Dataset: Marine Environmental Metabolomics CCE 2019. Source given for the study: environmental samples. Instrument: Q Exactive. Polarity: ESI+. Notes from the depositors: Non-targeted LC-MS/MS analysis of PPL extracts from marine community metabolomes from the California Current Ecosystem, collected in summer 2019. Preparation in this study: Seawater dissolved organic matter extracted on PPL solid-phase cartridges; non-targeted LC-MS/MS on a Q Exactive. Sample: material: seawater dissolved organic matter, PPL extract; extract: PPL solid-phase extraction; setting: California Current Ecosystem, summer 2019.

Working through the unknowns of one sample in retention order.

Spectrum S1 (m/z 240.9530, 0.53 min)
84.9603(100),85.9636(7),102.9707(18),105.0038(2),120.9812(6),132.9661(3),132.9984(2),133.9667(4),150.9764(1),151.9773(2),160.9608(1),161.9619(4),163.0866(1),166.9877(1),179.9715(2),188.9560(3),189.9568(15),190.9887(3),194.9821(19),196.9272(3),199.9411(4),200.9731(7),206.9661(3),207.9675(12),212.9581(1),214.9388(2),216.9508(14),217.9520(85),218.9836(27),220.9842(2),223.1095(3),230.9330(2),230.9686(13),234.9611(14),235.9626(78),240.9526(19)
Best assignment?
Likely inorganic or metal-containing ion. Confidence 0.80.

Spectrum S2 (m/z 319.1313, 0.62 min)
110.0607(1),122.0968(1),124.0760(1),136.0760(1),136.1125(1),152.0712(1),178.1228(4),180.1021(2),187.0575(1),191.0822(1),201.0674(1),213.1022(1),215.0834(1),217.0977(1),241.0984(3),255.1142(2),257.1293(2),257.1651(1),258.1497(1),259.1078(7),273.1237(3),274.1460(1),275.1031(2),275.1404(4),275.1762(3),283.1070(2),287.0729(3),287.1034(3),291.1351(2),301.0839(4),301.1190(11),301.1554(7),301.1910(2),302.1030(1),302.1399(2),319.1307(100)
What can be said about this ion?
By mass alone: 152.0712 C8H10NO2+, 136.1125 C9H14N+, 136.0760 C8H10NO+, 124.0760 C7H10NO+, 122.0968 C8H12N+, 110.0607 C6H8NO+.

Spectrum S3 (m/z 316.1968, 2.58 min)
87.0446(100) C4H7O2+,89.0603(4),95.0495(2),113.0601(1),131.0705(6) C6H11O3+,157.0866(2),175.0966(22),189.0911(1),217.0975(2),235.0967(2),253.1069(2),263.0917(2),263.1496(5) C12H23O6+,281.0662(1),281.1024(4),298.0913(1),299.1134(3)
What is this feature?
Best ion formula, uncertain: C12H30NO8+. Confidence 0.66.

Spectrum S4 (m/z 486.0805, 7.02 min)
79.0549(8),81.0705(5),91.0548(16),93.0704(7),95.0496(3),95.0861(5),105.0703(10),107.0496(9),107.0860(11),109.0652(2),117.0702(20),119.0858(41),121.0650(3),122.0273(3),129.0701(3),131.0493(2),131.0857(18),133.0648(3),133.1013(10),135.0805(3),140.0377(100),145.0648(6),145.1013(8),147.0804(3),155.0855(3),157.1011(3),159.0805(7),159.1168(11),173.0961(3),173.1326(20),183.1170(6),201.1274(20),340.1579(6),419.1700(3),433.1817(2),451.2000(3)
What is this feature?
By mass alone: 173.1326 C13H17+, 159.0805 C11H11O+, 145.1013 C11H13+, 133.1013 C10H13+, 131.0857 C10H11+, 119.0858 C9H11+, 117.0702 C9H9+, 107.0860 C8H11+, 107.0496 C7H7O+, 105.0703 C8H9+, 95.0861 C7H11+, 93.0704 C7H9+, 91.0548 C7H7+, 79.0549 C6H7+. Commonly read as 91.0548 (benzyl or tropylium), though other structures fit.

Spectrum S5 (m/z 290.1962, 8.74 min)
79.0550(5) C6H7+,81.0705(26) C6H9+,83.0863(15) C6H11+,85.0655(7) C5H9O+,93.0704(11) C7H9+,95.0861(10) C7H11+,97.0653(7) C6H9O+,97.1016(5) C7H13+,99.0446(6) C5H7O2+,107.0860(7) C8H11+,109.1016(6) C8H13+,113.0601(7) C6H9O2+,115.0393(40) C5H7O3+,121.1016(11) C9H13+,123.1171(74) C9H15+,131.0856(5) C10H11+,133.1013(24) C10H13+,135.1170(5) C10H15+,139.1119(16) C9H15O+,141.1274(28) C9H17O+,145.1015(13) C11H13+,149.0964(8) C10H13O+,151.1117(8) C10H15O+,163.1120(26) C11H15O+,167.1067(22),169.1222(19) C10H17O2+,173.0962(5) C12H13O+,181.1225(8) C11H17O2+,187.1330(80) C10H19O3+,191.1065(27) C12H15O2+,195.1370(8),209.1171(50) C12H17O3+,227.1277(100) C12H19O4+,241.1434(48) C13H21O4+,272.1692(8),273.1705(6) C14H25O5+
Annotation?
C14H28NO5+; most likely C14H24O5 as [M+NH4]+. No structure assigned. Confidence 0.83.
Possible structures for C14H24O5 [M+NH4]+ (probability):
- 10-[(E)-4-hydroxybut-2-enoxy]-10-oxodecanoic acid, O=C(O)CCCCCCCCC(=O)OCC=CCO, p=6%
- dimethyl 4-oxododecanedioate, COC(=O)CCCCCCCC(=O)CCC(=O)OC, p=4%
- 2-oxotetradecanedioic acid, O=C(O)CCCCCCCCCCCC(=O)C(=O)O, p=3%
- 3-oxotetradecanedioic acid, O=C(O)CCCCCCCCCCC(=O)CC(=O)O, p=3%
- something else, p=84%

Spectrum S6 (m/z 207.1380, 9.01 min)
81.0703(10) C6H9+,85.0291(19) C4H5O2+,91.0548(14) C7H7+,93.0703(12) C7H9+,95.0495(7) C6H7O+,95.0863(13) C7H11+,105.0702(17) C8H9+,107.0859(15) C8H11+,109.0651(10) C7H9O+,109.1014(9) C8H13+,119.0858(28) C9H11+,121.0651(8) C8H9O+,121.1016(19) C9H13+,123.0806(16) C8H11O+,123.1165(15) C9H15+,133.0647(11) C9H9O+,133.1016(25) C10H13+,137.0963(7) C9H13O+,143.0860(7) C11H11+,147.0806(19) C10H11O+,147.1169(30) C11H15+,149.0962(10) C10H13O+,149.1326(5) C11H17+,151.0757(34) C9H11O2+,161.0965(13) C11H13O+,161.1325(21) C12H17+,163.1118(9) C11H15O+,165.0907(7) C10H13O2+,165.1142(6),165.1278(7) C11H17O+,175.0753(59),175.1122(6) C12H15O+,189.0908(8),189.1275(21) C13H17O+,189.1636(15),207.1378(100) C13H19O2+ precursor
Best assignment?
Composition C13H19O2+; not identified further. Confidence 1.00.

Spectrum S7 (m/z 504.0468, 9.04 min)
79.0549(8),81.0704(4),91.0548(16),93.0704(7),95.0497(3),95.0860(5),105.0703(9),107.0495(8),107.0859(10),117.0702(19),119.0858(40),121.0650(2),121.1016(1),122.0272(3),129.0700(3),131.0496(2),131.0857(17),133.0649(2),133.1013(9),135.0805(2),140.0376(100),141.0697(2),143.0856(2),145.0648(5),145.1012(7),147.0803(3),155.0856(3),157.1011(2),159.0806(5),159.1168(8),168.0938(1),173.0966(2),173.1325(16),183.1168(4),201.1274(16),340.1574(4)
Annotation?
By mass alone: 159.0806 C11H11O+, 133.1013 C10H13+, 131.0857 C10H11+, 119.0858 C9H11+, 117.0702 C9H9+, 107.0859 C8H11+, 107.0495 C7H7O+, 105.0703 C8H9+, 95.0860 C7H11+, 93.0704 C7H9+, 91.0548 C7H7+, 79.0549 C6H7+. Commonly read as 91.0548 (benzyl or tropylium), though other structures fit.

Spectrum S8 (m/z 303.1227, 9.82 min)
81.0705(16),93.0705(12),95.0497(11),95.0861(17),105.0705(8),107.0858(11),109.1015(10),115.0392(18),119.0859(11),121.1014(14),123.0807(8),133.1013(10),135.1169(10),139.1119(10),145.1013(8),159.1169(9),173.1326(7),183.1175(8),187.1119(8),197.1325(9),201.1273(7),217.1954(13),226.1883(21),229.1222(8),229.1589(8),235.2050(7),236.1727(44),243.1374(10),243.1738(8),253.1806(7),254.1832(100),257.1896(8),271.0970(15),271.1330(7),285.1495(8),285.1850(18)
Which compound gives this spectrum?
Best ion formula, uncertain: C17H19O5+. Possibly formed in the source. Much of the strong signal is not assigned to this ion.

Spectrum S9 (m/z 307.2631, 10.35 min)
81.0705(92) C6H9+,83.0861(30) C6H11+,93.0703(48) C7H9+,95.0861(98) C7H11+,105.0703(69) C8H9+,107.0858(74) C8H11+,109.0652(32) C7H9O+,109.1015(100) C8H13+,119.0860(48) C9H11+,121.1014(64) C9H13+,123.0809(43) C8H11O+,123.1171(68) C9H15+,133.1013(59) C10H13+,135.0807(34) C9H11O+,135.1171(43) C10H15+,137.0963(48) C9H13O+,145.1014(53) C11H13+,147.1168(37) C11H15+,149.0964(44) C10H13O+,149.1325(36) C11H17+,151.1123(32) C10H15O+,157.1016(31) C12H13+,159.0808(30),159.1171(35) C12H15+,161.1328(34) C12H17+,163.1119(30) C11H15O+,173.0962(30),173.1331(49),175.1485(34) C13H19+,177.1279(30) C12H17O+,187.1119(33),233.1539(35),275.1646(30),275.2007(31),289.1801(36),289.2165(55)
Annotation?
Composition C20H35O2+; not identified further. A better scan would help confirm this. Confidence 0.97.

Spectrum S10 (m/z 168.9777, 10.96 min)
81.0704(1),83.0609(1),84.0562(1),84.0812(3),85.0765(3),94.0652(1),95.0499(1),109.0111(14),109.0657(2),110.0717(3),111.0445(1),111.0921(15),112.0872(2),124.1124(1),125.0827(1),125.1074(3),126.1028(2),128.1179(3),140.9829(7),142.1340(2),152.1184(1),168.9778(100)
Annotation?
Losses from the precursor: CO to 140.9829.
